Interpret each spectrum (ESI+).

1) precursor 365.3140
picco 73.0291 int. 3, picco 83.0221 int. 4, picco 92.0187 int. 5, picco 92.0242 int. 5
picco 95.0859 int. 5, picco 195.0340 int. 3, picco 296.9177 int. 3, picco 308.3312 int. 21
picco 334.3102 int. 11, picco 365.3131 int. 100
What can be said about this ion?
By mass alone: 95.0859 C7H11+, 92.0242 C4H2N3+, 73.0291 C3H5O2+. Elutes at 6.1 min.

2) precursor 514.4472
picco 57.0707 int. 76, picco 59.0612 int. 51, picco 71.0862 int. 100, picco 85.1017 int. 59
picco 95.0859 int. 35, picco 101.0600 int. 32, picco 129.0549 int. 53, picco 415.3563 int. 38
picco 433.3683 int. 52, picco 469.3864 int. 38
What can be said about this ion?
By mass alone: 129.0549 C6H9O3+, 101.0600 C5H9O2+, 95.0859 C7H11+, 85.1017 C6H13+, 71.0862 C5H11+. Elutes at 6.1 min.

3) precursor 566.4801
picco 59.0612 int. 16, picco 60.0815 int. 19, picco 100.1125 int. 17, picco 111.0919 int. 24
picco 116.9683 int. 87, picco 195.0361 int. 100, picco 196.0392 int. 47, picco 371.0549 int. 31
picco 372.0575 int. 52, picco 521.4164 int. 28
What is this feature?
By mass alone: 111.0919 C6H11N2+, 100.1125 C6H14N+, 60.0815 C3H10N+. Elutes at 6.1 min.

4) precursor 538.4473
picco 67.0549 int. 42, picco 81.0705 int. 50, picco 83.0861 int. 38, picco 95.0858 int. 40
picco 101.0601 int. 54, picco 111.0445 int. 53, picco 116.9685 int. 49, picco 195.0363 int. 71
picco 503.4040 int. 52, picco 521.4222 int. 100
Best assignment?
Neutral losses: NH3 to 521.4222. By mass alone: 111.0445 C6H7O2+, 101.0601 C5H9O2+, 95.0858 C7H11+, 83.0861 C6H11+, 81.0705 C6H9+, 67.0549 C5H7+. Elutes at 6.1 min.

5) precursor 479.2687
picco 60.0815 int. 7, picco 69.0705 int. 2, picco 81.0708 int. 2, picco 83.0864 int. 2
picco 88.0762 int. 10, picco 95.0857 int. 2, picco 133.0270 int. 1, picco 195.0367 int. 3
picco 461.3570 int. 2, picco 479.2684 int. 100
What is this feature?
Ion formula probably C28H41NaO3P+. Another ion of the same compound would help confirm this. Elutes at 6.0 min.

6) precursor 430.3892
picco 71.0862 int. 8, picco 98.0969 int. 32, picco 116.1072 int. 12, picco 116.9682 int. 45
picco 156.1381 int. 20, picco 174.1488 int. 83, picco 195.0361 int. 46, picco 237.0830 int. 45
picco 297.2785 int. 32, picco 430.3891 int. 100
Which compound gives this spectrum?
C25H52NO4+; most likely C25H51NO4 as [M+H]+. No structure assigned. Elutes at 6.1 min.

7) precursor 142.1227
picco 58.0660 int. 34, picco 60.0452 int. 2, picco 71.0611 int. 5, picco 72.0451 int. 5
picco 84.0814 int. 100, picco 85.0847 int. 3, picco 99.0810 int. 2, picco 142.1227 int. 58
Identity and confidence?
C8H16NO+; most likely C8H15NO as [M+H]+. No structure assigned. Confidence 0.72. Elutes at 6.1 min.
Peaks: 142.1227 C8H16NO+ precursor | 84.0814 C5H10N+ | 72.0451 C3H6NO+ | 58.0660 C3H8N+

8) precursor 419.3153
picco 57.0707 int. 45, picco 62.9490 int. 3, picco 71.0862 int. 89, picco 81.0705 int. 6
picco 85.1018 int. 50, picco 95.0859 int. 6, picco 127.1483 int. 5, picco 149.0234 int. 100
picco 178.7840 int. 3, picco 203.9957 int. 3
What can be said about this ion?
C26H43O4+; most likely C26H42O4 as [M+H]+. No structure assigned. Confidence 0.97. Elutes at 6.1 min.
Peaks: 149.0234 C8H5O3+ | 127.1483 C9H19+ | 95.0859 C7H11+ | 85.1018 C6H13+ | 81.0705 C6H9+ | 71.0862 C5H11+ | 57.0707 C4H9+
Possible structures for C26H42O4 [M+H]+ (probability): Diisononyl phthalate, CC(C)CCCCCCOC(=O)c1ccccc1C(=O)OCCCCCCC(C)C (0.30) | Bis(3,5,5-trimethylhexyl) phthalate, CC(CCOC(=O)c1ccccc1C(=O)OCCC(C)CC(C)(C)C)CC(C)(C)C (0.05) | bis(2,4-dimethylheptyl) benzene-1,2-dicarboxylate, CCCC(C)CC(C)COC(=O)c1ccccc1C(=O)OCC(C)CC(C)CCC (0.03) | something else (0.62)

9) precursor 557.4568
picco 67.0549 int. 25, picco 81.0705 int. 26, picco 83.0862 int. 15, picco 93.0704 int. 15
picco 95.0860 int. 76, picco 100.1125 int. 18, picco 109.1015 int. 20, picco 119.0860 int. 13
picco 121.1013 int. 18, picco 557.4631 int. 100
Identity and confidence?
By mass alone: 121.1013 C9H13+, 119.0860 C9H11+, 109.1015 C8H13+, 100.1125 C6H14N+, 95.0860 C7H11+, 93.0704 C7H9+, 83.0862 C6H11+, 81.0705 C6H9+, 67.0549 C5H7+. Elutes at 6.1 min.

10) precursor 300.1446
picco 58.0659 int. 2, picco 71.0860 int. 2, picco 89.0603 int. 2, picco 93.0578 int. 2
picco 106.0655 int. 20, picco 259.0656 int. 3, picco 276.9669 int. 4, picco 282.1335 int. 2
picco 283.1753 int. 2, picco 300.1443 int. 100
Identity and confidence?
Tentative formulas, best first: C14H22NO6+ (score 0.87, explains 51%). Top candidate: [M+H]+ of C14H21NO6. Under C14H22NO6+: peaks explained: 282.1335 C14H20NO5+, 106.0655 C7H8N+, 89.0603 C4H9O2+, 71.0860 C5H11+, 58.0659 C3H8N+. Elutes at 6.1 min.

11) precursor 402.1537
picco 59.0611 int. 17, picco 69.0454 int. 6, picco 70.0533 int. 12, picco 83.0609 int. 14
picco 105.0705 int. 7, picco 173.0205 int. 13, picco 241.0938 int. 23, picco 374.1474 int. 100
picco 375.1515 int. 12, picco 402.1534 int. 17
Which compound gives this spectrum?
By mass alone: 105.0705 C8H9+, 83.0609 C4H7N2+, 69.0454 C3H5N2+. Elutes at 6.0 min.

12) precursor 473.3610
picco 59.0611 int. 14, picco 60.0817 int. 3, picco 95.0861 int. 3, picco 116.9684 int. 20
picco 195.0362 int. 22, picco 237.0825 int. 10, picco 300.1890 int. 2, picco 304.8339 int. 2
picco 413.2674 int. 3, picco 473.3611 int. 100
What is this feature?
By mass alone: 95.0861 C7H11+, 59.0611 C2H7N2+. Elutes at 6.1 min.

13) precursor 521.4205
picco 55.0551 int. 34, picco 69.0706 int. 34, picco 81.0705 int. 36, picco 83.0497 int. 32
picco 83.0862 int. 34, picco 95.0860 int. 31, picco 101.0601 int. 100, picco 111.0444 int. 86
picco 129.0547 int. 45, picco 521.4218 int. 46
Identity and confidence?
Ion formula probably C32H57O5+. Another ion of the same compound would help confirm this. Confidence 0.63. Elutes at 6.1 min.
Peaks: 521.4218 C32H57O5+ precursor | 129.0547 C6H9O3+ | 111.0444 C6H7O2+ | 101.0601 C5H9O2+ | 95.0860 C7H11+ | 83.0862 C6H11+ | 83.0497 C5H7O+ | 81.0705 C6H9+ | 69.0706 C5H9+ | 55.0551 C4H7+

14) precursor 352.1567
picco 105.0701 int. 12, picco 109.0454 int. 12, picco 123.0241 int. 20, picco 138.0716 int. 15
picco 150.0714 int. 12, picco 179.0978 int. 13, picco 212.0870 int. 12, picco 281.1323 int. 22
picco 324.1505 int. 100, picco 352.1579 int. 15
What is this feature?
By mass alone: 105.0701 C8H9+. Elutes at 6.1 min.

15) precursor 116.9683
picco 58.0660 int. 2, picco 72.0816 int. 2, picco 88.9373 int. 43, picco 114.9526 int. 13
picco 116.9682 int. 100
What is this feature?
Likely inorganic or metal-containing ion. Confidence 0.80. Elutes at 6.1 min.

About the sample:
Species: Homo sapiens
Acquired on: Q-Exactive MS
Study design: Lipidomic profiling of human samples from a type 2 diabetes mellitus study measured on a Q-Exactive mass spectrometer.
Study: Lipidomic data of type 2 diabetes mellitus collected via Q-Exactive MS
Keywords: metabolomics
Accession: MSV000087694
